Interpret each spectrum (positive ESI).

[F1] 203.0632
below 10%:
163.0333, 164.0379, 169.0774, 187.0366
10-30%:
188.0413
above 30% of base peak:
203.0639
Likely calcium adduct ion: CaC7H17NOS+. Retention 141 s.

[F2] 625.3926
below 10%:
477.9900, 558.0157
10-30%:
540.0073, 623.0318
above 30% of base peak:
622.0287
Tentative composition C34H57O10+. This spectrum alone may not be enough to confirm it. Much of the strong signal is not assigned to this ion. Retention 165 s.

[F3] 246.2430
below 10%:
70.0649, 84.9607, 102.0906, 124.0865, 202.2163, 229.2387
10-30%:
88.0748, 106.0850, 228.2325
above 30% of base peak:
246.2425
The ion is C14H32NO2+. A better scan would help confirm this. Retention 142 s.
Candidates, with the chance of each: 2-[decyl(2-hydroxyethyl)amino]ethanol, CCCCCCCCCCN(CCO)CCO as [M+H]+: 39% | Myristic acid, CCCCCCCCCCCCCC(=O)O as [M+NH4]+: 11% | none of these: 50%
Assigned peaks: 70.0649: C4H8N+ (C10H24O2 lost) | 88.0748: C4H10NO+ (C10H22O lost) | 102.0906: C5H12NO+ (C9H20O lost) | 202.2163: C12H28NO+ (C2H4O lost) | 228.2325: C14H30NO+ (H2O lost) | 246.2425: precursor

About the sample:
MS platform: maXis
Run type: blank
Dataset: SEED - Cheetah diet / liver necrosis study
